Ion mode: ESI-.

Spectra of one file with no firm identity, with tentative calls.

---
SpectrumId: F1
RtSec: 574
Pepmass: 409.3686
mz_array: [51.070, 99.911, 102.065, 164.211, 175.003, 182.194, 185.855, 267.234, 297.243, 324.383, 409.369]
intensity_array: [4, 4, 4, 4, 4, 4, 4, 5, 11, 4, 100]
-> Ion formula C26H49O3-; adduct and structure open.

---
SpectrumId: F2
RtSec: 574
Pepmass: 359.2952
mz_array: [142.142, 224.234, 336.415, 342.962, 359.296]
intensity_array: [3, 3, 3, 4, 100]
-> Ion formula probably C24H39O2-.

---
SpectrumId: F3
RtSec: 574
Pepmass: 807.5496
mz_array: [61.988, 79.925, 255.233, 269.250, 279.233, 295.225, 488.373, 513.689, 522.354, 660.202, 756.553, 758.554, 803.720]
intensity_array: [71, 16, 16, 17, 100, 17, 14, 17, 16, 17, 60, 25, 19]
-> Ion formula probably C43H82ClNO8P-. What was isolated is the M+1 isotope of that ion.

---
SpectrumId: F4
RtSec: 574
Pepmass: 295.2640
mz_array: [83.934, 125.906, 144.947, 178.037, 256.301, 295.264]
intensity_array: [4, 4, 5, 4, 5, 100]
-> Ion formula C19H35O2-; adduct and structure open.

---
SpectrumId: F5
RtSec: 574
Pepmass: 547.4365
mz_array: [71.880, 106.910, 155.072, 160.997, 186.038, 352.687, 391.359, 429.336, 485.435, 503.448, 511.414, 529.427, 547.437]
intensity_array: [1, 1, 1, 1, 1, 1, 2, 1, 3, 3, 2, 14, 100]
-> Ion formula probably C34H59O5-.
Assigned peaks: 155.072: C8H11O3-; 391.359: C26H47O2-; 485.435: C33H57O2- (CH2O3 lost); 503.448: C33H59O3- (CO2 lost); 529.427: C34H57O4- (H2O lost); 547.437: precursor

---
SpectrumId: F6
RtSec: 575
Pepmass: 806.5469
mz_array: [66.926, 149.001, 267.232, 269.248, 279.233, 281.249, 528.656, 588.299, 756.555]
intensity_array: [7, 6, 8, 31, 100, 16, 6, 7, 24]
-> Ion formula probably C43H82ClNO8P-.
Assigned peaks: 267.232: C17H31O2-; 269.248: C17H33O2-; 279.233: C18H31O2-; 281.249: C18H33O2-

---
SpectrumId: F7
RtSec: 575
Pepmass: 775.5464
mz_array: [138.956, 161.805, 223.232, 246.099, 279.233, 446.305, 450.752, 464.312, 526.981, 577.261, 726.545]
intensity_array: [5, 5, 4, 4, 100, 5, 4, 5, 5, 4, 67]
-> Likely the lipid PE O-40:7 (C45H78NO7P, [M-H]-). What was isolated is the M+1 isotope of that ion.

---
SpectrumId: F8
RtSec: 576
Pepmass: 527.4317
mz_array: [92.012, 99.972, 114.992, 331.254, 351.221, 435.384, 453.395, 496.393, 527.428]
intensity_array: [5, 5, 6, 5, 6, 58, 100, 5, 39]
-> Ranked ion formulas (unconfirmed): C31H59O6- 0.66. Assuming C31H59O6-: fragments: 453.395 C28H53O4-, 435.384 C28H51O3-. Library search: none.
